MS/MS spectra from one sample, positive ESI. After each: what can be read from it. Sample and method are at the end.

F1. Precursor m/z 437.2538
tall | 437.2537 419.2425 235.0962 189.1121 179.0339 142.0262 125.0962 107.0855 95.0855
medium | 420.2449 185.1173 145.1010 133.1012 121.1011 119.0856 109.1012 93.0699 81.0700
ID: Precursor loses H2O to 419.2425. Fragments with one fitting formula: 145.1010 C11H13+, 119.0856 C9H11+, 109.1012 C8H13+, 107.0855 C8H11+, 95.0855 C7H11+, 93.0699 C7H9+, 81.0700 C6H9+. It comes off at 3.6 min.

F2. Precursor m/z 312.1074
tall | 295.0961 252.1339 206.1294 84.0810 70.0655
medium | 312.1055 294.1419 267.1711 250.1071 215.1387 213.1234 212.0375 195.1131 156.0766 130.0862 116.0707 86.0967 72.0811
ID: Fragments with one fitting formula: 116.0707 C5H10NO2+, 86.0967 C5H12N+, 84.0810 C5H10N+, 72.0811 C4H10N+, 70.0655 C4H8N+. It comes off at 0.7 min.

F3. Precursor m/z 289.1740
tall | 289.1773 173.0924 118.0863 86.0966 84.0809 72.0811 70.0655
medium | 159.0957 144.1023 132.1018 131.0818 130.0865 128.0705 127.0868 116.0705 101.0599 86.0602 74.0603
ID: Tentative composition C13H25N2O5+. A better scan would help confirm this. It comes off at 0.7 min.

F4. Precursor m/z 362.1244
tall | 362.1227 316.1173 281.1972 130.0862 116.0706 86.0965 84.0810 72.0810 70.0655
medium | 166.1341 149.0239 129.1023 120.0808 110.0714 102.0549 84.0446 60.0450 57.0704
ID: Fragments with one fitting formula: 120.0808 C8H10N+, 116.0706 C5H10NO2+, 86.0965 C5H12N+, 84.0810 C5H10N+, 72.0810 C4H10N+, 70.0655 C4H8N+, 60.0450 C2H6NO+, 57.0704 C4H9+. It comes off at 1.6 min.

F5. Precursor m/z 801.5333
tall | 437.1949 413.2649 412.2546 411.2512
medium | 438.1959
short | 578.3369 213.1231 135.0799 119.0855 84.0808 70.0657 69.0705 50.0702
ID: Fragments with one fitting formula: 119.0855 C9H11+, 70.0657 C4H8N+. It comes off at 4.8 min.

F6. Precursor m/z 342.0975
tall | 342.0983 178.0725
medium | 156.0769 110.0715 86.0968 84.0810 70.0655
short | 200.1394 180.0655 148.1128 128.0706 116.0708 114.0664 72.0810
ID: Fragments with one fitting formula: 116.0708 C5H10NO2+, 86.0968 C5H12N+, 84.0810 C5H10N+, 72.0810 C4H10N+, 70.0655 C4H8N+. It comes off at 1.3 min.

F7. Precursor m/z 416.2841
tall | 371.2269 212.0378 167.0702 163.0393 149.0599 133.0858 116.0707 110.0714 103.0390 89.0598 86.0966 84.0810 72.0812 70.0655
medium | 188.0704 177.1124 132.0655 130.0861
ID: Precursor loses C2H7N to 371.2269. Fragments with one fitting formula: 132.0655 C5H10NO3+, 116.0707 C5H10NO2+, 103.0390 C4H7O3+, 89.0598 C4H9O2+, 86.0966 C5H12N+, 84.0810 C5H10N+, 72.0812 C4H10N+, 70.0655 C4H8N+. It comes off at 2.0 min.

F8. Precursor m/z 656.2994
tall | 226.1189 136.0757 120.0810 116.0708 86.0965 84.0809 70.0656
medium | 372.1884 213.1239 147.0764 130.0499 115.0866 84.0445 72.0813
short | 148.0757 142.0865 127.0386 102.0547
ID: Fragments with one fitting formula: 130.0499 C5H8NO3+, 120.0810 C8H10N+, 116.0708 C5H10NO2+, 86.0965 C5H12N+, 84.0809 C5H10N+, 84.0445 C4H6NO+, 72.0813 C4H10N+, 70.0656 C4H8N+. It comes off at 2.3 min.

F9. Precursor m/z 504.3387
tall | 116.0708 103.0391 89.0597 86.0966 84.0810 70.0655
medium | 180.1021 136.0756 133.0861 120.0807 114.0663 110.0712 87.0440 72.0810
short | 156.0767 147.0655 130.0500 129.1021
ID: Tentative composition C22H50NO11+. A better scan would help confirm this. It comes off at 2.3 min.

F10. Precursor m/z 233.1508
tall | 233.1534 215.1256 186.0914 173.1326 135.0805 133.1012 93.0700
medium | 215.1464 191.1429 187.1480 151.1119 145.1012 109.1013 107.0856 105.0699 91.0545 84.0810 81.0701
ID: Fragments with one fitting formula: 109.1013 C8H13+, 107.0856 C8H11+, 93.0700 C7H9+, 84.0810 C5H10N+, 81.0701 C6H9+. It comes off at 2.4 min.

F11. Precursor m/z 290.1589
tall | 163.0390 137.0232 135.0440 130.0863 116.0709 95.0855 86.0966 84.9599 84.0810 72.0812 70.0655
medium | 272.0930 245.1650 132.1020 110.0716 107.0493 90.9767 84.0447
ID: Fragments with one fitting formula: 116.0709 C5H10NO2+, 95.0855 C7H11+, 86.0966 C5H12N+, 84.0810 C5H10N+, 84.0447 C4H6NO+, 72.0812 C4H10N+, 70.0655 C4H8N+. It comes off at 1.5 min.

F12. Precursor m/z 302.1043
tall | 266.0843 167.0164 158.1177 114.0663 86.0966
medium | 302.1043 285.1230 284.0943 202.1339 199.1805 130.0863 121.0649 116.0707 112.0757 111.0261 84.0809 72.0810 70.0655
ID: Precursor loses H2O to 284.0943. Tentative composition C17H12N5O+. It comes off at 1.3 min.

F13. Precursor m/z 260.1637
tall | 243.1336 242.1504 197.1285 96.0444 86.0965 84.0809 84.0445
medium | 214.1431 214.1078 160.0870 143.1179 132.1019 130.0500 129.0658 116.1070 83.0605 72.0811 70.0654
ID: Fragments with one fitting formula: 86.0965 C5H12N+, 84.0809 C5H10N+, 84.0445 C4H6NO+, 83.0605 C4H7N2+, 72.0811 C4H10N+, 70.0654 C4H8N+. It comes off at 0.6 min.

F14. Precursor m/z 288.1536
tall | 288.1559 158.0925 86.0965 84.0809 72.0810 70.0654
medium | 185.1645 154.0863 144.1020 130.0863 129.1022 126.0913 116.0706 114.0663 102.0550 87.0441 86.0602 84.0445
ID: Fragments with one fitting formula: 116.0706 C5H10NO2+, 102.0550 C4H8NO2+, 87.0441 C4H7O2+, 86.0965 C5H12N+, 84.0809 C5H10N+, 84.0445 C4H6NO+, 72.0810 C4H10N+, 70.0654 C4H8N+. Ranked ion formulas (unconfirmed): C12H22N3O5+ 0.62. If right, neutral C12H21N3O5, [M+H]+. It comes off at 0.6 min.

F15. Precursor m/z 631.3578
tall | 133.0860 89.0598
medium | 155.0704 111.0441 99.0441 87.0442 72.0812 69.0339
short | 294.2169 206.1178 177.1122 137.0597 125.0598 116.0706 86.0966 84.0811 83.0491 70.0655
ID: Ion C28H55O15+, likely [M+H]+ of C28H54O15; structure open. It comes off at 2.5 min.
Chance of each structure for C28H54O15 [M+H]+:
  OCCOCCOCCOCCOCCOCCOC1COC2C(OCCOCCOCCOCCOCCO)COC12 (in silico), p=17%
  not listed, p=83%

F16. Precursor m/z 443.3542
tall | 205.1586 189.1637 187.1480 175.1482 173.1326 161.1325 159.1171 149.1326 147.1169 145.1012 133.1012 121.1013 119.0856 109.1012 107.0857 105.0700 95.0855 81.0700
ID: Ion formula C29H47O3+; adduct and structure open. A better scan would help confirm this. It comes off at 4.4 min.

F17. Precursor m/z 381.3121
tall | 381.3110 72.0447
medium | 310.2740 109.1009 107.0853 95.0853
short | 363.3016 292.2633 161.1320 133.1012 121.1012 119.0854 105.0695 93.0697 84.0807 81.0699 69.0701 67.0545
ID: Precursor loses H2O to 363.3016. Peaks explained: 310.2740 C19H36NO2+, 95.0853 C7H11+, 72.0447 C3H6NO+. Tentative composition C22H41N2O3+. It comes off at 4.6 min.

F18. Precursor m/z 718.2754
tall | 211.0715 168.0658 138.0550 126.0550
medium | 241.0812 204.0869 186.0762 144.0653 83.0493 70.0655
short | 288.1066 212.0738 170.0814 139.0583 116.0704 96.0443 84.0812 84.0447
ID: Fragments with one fitting formula: 144.0653 C6H10NO3+, 116.0704 C5H10NO2+, 84.0812 C5H10N+, 84.0447 C4H6NO+, 70.0655 C4H8N+. It comes off at 1.9 min.

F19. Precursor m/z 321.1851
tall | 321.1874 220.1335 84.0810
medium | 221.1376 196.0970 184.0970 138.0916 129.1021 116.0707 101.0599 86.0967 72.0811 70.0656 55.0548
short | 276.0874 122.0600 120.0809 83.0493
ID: Fragments with one fitting formula: 120.0809 C8H10N+, 116.0707 C5H10NO2+, 86.0967 C5H12N+, 84.0810 C5H10N+, 72.0811 C4H10N+, 70.0656 C4H8N+, 55.0548 C4H7+. It comes off at 2.0 min.

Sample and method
Organism or sample type: Mus musculus
Acquired on: Q Exactive
Preparation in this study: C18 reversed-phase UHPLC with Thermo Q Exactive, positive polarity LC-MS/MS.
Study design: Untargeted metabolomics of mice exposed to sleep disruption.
Treatment: sleep disruption (group not specified)
Method: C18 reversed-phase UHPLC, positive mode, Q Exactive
Strain: C57BL/6N
Study: ONR MouseStudy
Repository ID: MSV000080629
